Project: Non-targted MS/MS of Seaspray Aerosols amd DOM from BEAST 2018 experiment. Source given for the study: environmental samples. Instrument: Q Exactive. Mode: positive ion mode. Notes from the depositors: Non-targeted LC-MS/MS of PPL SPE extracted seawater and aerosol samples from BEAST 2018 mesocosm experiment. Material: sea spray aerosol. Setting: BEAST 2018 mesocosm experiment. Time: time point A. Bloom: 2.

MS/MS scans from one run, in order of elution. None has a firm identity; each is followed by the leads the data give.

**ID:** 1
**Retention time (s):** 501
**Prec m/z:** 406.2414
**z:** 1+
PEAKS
[117.054,999] C5H9O3+
[135.116,942] C10H15+
[311.183,339] C17H27O5+ (loss of C2H9NO3)
[159.064,244] C7H11O4+
[371.204,212] C19H31O7+ (loss of H2O + NH3)
[153.126,199] C10H17O+
[213.147,150] C12H21O3+ (loss of C7H15NO5)
[93.069,131] C7H9+
[107.085,125] C8H11+
[109.101,77] C8H13+
Tentative composition C19H36NO8+.

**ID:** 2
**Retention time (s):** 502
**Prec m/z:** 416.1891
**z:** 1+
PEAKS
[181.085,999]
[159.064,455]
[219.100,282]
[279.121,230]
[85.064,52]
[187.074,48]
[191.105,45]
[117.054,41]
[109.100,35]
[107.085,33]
Ranked ion formulas (unconfirmed): C19H30NO9+ (94% of fragment height). If right, neutral C19H26O9, [M+NH4]+. If C19H30NO9+: fragment formulas: 279.121 C15H19O5+, 219.100 C13H15O3+, 191.105 C12H15O2+, 187.074 C12H11O2+, 181.085 C10H13O3+, 159.064 C7H11O4+, 117.054 C5H9O3+, 85.064 C5H9O+.

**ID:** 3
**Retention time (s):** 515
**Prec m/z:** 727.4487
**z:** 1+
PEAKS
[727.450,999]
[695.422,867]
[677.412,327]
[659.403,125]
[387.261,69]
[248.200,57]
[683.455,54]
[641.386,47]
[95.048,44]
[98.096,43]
Mass differences fit CH4O to 695.422. Fragments with one fitting formula: 95.048 C6H7O+. Ranked ion formulas (unconfirmed): C41H63N2O9+ (88% of fragment height).

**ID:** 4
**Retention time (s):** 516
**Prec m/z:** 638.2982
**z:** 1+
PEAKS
[155.069,999] C8H11O3+
[259.116,225] C12H19O6+
[87.044,216] C4H7O2+
[620.326,164]
[173.080,152] C8H13O4+
[345.153,125] C16H25O8+
[241.105,113] C12H17O5+
[212.118,105] C15H16O+•
[97.064,75] C6H9O+
[191.090,58] C8H15O5+
[M+NH4]+ of C28H44O15, probably CC(O)CC(=O)OC(C)CC(=O)OC(C)CC(=O)OC(C)CC(=O)OC(C)CC(=O)OC(C)CC(=O)OC(C)CC(=O)O. Likely class: Carboxylic acids and derivatives.
Chance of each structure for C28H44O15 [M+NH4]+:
  CC(O)CC(=O)OC(C)CC(=O)OC(C)CC(=O)OC(C)CC(=O)OC(C)CC(=O)OC(C)CC(=O)OC(C)CC(=O)O, p=72%
  something else, p=28%

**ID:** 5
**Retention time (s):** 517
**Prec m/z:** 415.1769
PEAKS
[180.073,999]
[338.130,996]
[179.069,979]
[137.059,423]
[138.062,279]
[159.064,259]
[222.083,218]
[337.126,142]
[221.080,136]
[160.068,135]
Composition C19H28NO9+; not identified further. The selected precursor is its M+1 isotope peak.

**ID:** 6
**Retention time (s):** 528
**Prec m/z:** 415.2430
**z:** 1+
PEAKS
[199.072,999] C6H16O5P+
[243.098,891] C8H20O6P+ (loss of C10H20O2)
[143.010,843] C2H8O5P+
[214.952,699]
[98.984,541] H4O4P+
[101.095,511] C6H13O+
[297.144,508] C12H26O6P+ (loss of C6H14O2)
[397.232,507] C18H38O7P+ (loss of H2O)
[109.100,497] C8H13+
[415.243,444] precursor
[M+H]+ of C18H39O8P; best candidate, uncertain: bis(2-butoxyethyl) 2-(3-hydroxybutoxy)ethyl phosphate, CCCCOCCOP(=O)(OCCOCCCC)OCCOCCC(C)O. Likely class: Organic phosphoric acids and derivatives.
Chance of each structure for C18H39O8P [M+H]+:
  bis(2-butoxyethyl) 2-(3-hydroxybutoxy)ethyl phosphate, CCCCOCCOP(=O)(OCCOCCCC)OCCOCCC(C)O, p=54%
  bis(2-butoxyethyl) 2-(4-hydroxybutoxy)ethyl phosphate, CCCCOCCOP(=O)(OCCOCCCC)OCCOCCCCO, p=10%
  bis(2-butoxyethyl) 2-(1-hydroxybutoxy)ethyl phosphate, CCCCOCCOP(=O)(OCCOCCCC)OCCOC(O)CCC, p=5%
  bis(2-butoxyethyl) 2-(2-hydroxybutoxy)ethyl phosphate, CCCCOCCOP(=O)(OCCOCCCC)OCCOCC(O)CC (in silico), p=4%
  something else, p=27%

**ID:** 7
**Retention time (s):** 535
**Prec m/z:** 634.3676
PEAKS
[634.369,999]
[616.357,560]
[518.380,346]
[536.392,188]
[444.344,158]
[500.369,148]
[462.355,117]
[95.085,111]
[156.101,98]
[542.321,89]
Mass differences fit H2O to 616.357, H3PO4 to 536.392. Fragments with one fitting formula: 156.101 C8H14NO2+, 95.085 C7H11+. Ranked ion formulas (unconfirmed): C33H57KNO8+ (100% of fragment height).

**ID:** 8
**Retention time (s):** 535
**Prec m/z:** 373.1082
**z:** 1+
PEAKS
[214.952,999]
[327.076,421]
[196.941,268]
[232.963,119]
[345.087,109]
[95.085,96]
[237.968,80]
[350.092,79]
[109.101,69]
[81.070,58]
Fragments with one fitting formula: 109.101 C8H13+, 95.085 C7H11+, 81.070 C6H9+.

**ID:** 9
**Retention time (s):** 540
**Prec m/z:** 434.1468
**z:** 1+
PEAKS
[109.064,999] C7H9O+
[416.136,599] C20H28Cl2NO4+ (loss of H2O)
[126.091,586] C7H12NO+
[81.070,537] C6H9+
[195.056,330] C11H12ClO+
[159.064,302] C7H11O4+
[305.128,275] C18H22ClO2+ (loss of C2H8ClNO3)
[159.080,228] C11H11O+
[161.095,210] C11H13O+
[223.051,203] C12H12ClO2+
Ion C20H30Cl2NO5+, likely [M+H]+ of C20H29Cl2NO5; structure open.

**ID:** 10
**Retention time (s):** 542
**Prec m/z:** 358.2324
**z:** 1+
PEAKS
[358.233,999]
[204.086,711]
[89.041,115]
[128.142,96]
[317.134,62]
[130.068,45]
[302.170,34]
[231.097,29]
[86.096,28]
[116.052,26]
Fragments with one fitting formula: 128.142 C8H18N+. Ranked ion formulas (unconfirmed): C18H36N3S2+ (91% of fragment height).

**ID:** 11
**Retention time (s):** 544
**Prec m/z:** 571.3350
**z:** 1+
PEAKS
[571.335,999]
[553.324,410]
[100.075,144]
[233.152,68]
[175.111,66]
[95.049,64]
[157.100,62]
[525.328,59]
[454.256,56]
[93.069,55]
Mass differences fit H2O to 553.324. Ranked ion formulas (unconfirmed): C32H47N2O7+ (100% of fragment height). If C32H47N2O7+: main product ions: 553.324 C32H45N2O6+, 525.328 C31H45N2O5+, 454.256 C27H36NO5+, 233.152 C15H21O2+, 175.111 C12H15O+, 157.100 C12H13+, 100.075 C5H10NO+, 95.049 C6H7O+, 93.069 C7H9+.

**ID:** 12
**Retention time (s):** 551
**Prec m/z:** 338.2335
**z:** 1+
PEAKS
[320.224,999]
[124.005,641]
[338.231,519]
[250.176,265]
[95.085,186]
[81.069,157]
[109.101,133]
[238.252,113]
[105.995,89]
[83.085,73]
Mass differences fit H2O to 320.224. Fragments with one fitting formula: 109.101 C8H13+, 95.085 C7H11+, 83.085 C6H11+, 81.069 C6H9+. Ranked ion formulas (unconfirmed): C16H36NO4S+ (90% of fragment height).

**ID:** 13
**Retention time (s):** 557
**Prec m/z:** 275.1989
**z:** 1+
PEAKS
[159.064,999]
[173.131,893] C13H17+ (loss of C5H10O2)
[275.199,792] precursor
[257.188,703] C18H25O+ (loss of H2O)
[159.116,476] C12H15+ (loss of C6H12O2)
[199.147,450] C15H19+ (loss of C3H8O2)
[135.080,411] C9H11O+ (loss of C9H16O)
[157.100,399] C12H13+ (loss of C6H14O2)
[121.100,388] C9H13+ (loss of C9H14O2)
[145.100,386] C11H13+ (loss of C7H14O2)
Composition C18H27O2+; not identified further.

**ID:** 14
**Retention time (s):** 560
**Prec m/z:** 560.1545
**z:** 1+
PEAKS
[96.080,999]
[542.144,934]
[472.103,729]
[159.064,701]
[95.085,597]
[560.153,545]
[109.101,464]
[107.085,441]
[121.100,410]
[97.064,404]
Mass differences fit H2O to 542.144. Ranked ion formulas (unconfirmed): C27H30NO10S+ (100% of fragment height); C18H35KNO16+ (100% of fragment height). If C27H30NO10S+: fragments: 542.144 C27H28NO9S+, 472.103 C23H22NO8S+, 159.064 C7H11O4+, 121.100 C9H13+, 109.101 C8H13+, 107.085 C8H11+, 97.064 C6H9O+, 96.080 C6H10N+, 95.085 C7H11+.

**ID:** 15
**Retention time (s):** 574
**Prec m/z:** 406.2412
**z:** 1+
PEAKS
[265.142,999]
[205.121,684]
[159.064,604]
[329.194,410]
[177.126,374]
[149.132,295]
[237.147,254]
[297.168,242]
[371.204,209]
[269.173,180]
Mass differences fit H2O + NH3 to 371.204. Fragments with one fitting formula: 159.064 C7H11O4+, 149.132 C11H17+. Ranked ion formulas (unconfirmed): C19H36NO8+ (80% of fragment height).
